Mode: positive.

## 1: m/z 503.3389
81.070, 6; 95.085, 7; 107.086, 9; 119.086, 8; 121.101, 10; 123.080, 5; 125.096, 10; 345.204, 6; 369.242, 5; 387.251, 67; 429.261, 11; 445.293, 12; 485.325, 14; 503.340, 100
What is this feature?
Tentative composition C30H47O6+. This scan alone may not settle the call. tR 5.8 min.

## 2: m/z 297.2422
81.070, 75 (C6H9+); 85.101, 41 (C6H13+); 93.070, 38 (C7H9+); 95.086, 100 (C7H11+); 107.086, 32 (C8H11+); 109.101, 56 (C8H13+); 113.096, 27 (C7H13O+); 121.101, 62; 135.080, 28 (C9H11O+); 135.117, 37 (C10H15+); 169.158, 31 (C11H21O+); 233.191, 33 (C16H25O+ loss of C2H8O2); 251.201, 90 (C16H27O2+ loss of C2H6O); 279.232, 39 (C18H31O2+ loss of H2O)
What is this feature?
Tentatively the lipid FA 18:2;O (C18H32O3, [M+H]+). Confidence 0.53. tR 5.8 min.

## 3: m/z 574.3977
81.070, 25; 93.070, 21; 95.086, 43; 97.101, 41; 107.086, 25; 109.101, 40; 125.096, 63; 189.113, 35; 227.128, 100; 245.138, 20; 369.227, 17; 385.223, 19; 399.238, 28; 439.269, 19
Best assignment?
Low-mass fragments fit 109.101 C8H13+, 107.086 C8H11+, 97.101 C7H13+, 95.086 C7H11+, 93.070 C7H9+, 81.070 C6H9+. Tentative formulas, best first: C30H56NO9+ (score 0.18, explains 92%). tR 5.8 min.

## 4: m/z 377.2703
81.070, 27 (C6H9+); 95.086, 35 (C7H11+); 97.065, 26 (C6H9O+); 99.044, 47 (C5H7O2+); 107.086, 34 (C8H11+); 109.065, 32 (C7H9O+); 109.101, 26 (C8H13+); 121.101, 28; 123.080, 27 (C8H11O+); 133.101, 28 (C10H13+); 145.101, 24 (C11H13+); 205.122, 100 (C13H17O2+); 223.133, 48 (C13H19O3+); 359.259, 26 (C23H35O3+ loss of H2O)
Best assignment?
Tentative composition C23H37O4+. This scan alone may not settle the call. Confidence 0.51. tR 5.8 min.

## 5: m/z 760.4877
83.086, 15 (C6H11+); 97.101, 52 (C7H13+); 107.086, 22 (C8H11+); 109.101, 16 (C8H13+); 125.096, 76; 171.102, 17 (C9H15O3+); 189.112, 56 (C9H17O4+); 193.122, 22 (C12H17O2+); 227.128, 100 (C12H19O4+); 275.201, 22 (C18H27O2+); 293.212, 34 (C18H29O3+); 397.223, 15 (C21H33O7+); 399.239, 17 (C21H35O7+); 415.233, 21 (C21H35O8+)
What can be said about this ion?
C39H70NO13+; most likely C39H66O13 as [M+NH4]+. No structure assigned. Confidence 0.86. tR 5.8 min.

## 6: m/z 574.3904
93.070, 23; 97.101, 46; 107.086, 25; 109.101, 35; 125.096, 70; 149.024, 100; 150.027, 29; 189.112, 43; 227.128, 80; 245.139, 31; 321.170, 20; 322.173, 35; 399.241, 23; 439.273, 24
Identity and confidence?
Low-mass fragments fit 109.101 C8H13+, 107.086 C8H11+, 97.101 C7H13+, 93.070 C7H9+. tR 5.8 min.

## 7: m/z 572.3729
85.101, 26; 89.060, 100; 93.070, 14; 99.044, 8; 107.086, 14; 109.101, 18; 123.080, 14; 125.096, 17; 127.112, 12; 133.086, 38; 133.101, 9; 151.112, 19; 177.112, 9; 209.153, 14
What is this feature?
Low-mass fragments fit 151.112 C10H15O+, 133.101 C10H13+, 133.086 C6H13O3+, 123.080 C8H11O+, 109.101 C8H13+, 107.086 C8H11+, 99.044 C5H7O2+, 93.070 C7H9+, 89.060 C4H9O2+, 85.101 C6H13+. Tentative formulas, best first: C30H55NO7P+ (score 0.25, explains 97%). tR 5.9 min.

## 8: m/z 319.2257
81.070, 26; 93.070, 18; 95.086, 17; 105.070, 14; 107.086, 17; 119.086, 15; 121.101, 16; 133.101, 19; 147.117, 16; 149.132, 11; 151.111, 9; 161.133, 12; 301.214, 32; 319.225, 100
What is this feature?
Low-mass fragments fit 161.133 C12H17+, 149.132 C11H17+, 147.117 C11H15+, 133.101 C10H13+, 119.086 C9H11+, 107.086 C8H11+, 105.070 C8H9+, 95.086 C7H11+, 93.070 C7H9+, 81.070 C6H9+. Tentative formulas, best first: C18H32NaO3+ (score 0.10, explains 96%). tR 5.9 min.

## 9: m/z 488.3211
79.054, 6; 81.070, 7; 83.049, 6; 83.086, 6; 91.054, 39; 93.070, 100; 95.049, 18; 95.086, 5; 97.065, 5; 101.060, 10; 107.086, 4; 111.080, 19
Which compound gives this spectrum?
Low-mass fragments fit 111.080 C7H11O+, 101.060 C5H9O2+, 95.086 C7H11+, 95.049 C6H7O+, 93.070 C7H9+, 91.054 C7H7+, 83.086 C6H11+, 83.049 C5H7O+, 81.070 C6H9+, 79.054 C6H7+. Tentative formulas, best first: C25H46NO8+ (score 0.47, explains 85%). tR 5.9 min.

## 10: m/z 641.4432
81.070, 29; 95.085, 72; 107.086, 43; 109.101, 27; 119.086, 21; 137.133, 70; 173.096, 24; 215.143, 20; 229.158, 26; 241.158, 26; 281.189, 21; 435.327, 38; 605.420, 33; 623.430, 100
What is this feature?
Tentative formulas, best first: C39H61O7+ (score 0.82, explains 100%). Top candidate: [M+H]+ of C39H60O7. Assuming C39H61O7+: fragment formulas: 623.430 C39H59O6+, 605.420 C39H57O5+, 435.327 C30H43O2+, 281.189 C20H25O+, 241.158 C17H21O+, 229.158 C16H21O+, 215.143 C15H19O+, 173.096 C12H13O+, 137.133 C10H17+, 119.086 C9H11+, 109.101 C8H13+, 107.086 C8H11+, 95.085 C7H11+, 81.070 C6H9+. tR 5.9 min.

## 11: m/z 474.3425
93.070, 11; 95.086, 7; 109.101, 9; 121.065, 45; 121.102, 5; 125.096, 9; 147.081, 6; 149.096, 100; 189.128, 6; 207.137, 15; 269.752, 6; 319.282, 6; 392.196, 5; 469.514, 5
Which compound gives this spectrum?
Tentative formulas, best first: C25H48NO7+ (score 0.82, explains 75%). Assuming C25H48NO7+: main product ions: 207.137 C13H19O2+, 189.128 C13H17O+, 149.096 C10H13O+, 147.081 C10H11O+, 121.065 C8H9O+, 109.101 C8H13+, 95.086 C7H11+, 93.070 C7H9+. tR 6.0 min.

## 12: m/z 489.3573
81.070, 6 (C6H9+); 93.070, 13 (C7H9+); 95.086, 6 (C7H11+); 105.070, 7 (C8H9+); 107.085, 10 (C8H11+); 109.101, 6 (C8H13+); 119.086, 5 (C9H11+); 121.065, 6 (C8H9O+); 121.101, 6; 125.096, 6; 133.101, 6 (C10H13+); 135.117, 5 (C10H15+); 471.347, 23 (C30H47O4+ loss of H2O); 489.358, 100 (C30H49O5+ (precursor))
Which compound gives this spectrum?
Tentative composition C30H49O5+. This scan alone may not settle the call. Confidence 0.89. tR 6.0 min.
Candidates, with the chance of each: Pseudodehydrothyrsiferol, C=C(CCC(O)C1(C)CCC(C(C)(C)O)O1)C1CCC2OC(C3(C)CCC(C(C)(C)O)O3)CCC2(C)O1 as [M+H-2H2O]+ (0.05); CC(C)(O)C1CCC(C)(C2CCC(C)(C3CCC(C4(C)CCC(C5(C)CCC(C(C)(C)O)O5)O4)O3)O2)O1 as [M+H-2H2O]+ (0.04); C=C(C)C1CCC(C)(C2CCC3(C)OC(C(=C)CCC(O)C4(C)CCC(C(C)(C)O)O4)CCC3O2)O1 as [M+H-H2O]+ (0.03); none of these (0.88)

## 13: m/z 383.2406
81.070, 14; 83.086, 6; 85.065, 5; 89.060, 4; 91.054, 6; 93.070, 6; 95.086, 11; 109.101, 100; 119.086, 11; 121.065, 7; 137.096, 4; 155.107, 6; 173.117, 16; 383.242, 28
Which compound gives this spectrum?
Low-mass fragments fit 155.107 C9H15O2+, 121.065 C8H9O+, 119.086 C9H11+, 109.101 C8H13+, 95.086 C7H11+, 93.070 C7H9+, 91.054 C7H7+, 83.086 C6H11+, 81.070 C6H9+. Tentative formulas, best first: C19H36NaO6+ (score 0.11, explains 97%). tR 6.0 min.

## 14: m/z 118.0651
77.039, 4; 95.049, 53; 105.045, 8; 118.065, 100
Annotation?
Tentative composition C8H8N+. tR 6.1 min.

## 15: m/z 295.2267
79.054, 42 (C6H7+); 81.034, 37 (C5H5O+); 81.070, 55 (C6H9+); 93.070, 63 (C7H9+); 95.049, 44 (C6H7O+); 95.086, 36 (C7H11+); 99.080, 29 (C6H11O+); 105.070, 36 (C8H9+); 107.086, 44 (C8H11+); 109.101, 29 (C8H13+); 133.101, 36 (C10H13+); 151.112, 77 (C10H15O+); 161.133, 29 (C12H17+); 277.216, 100 (C18H29O2+ loss of H2O)
What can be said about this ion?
C18H31O3+; most likely C18H30O3 as [M+H]+. No structure assigned. Confidence 0.97. tR 6.1 min.

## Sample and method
Organism listed for the study: Homo sapiens
Instrument: Q Exactive
Study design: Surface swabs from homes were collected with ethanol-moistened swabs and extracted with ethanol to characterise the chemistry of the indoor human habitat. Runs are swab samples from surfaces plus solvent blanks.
Setting: house
Material: surface swab
Extract: ethanol
Title: Homechem LCMS data
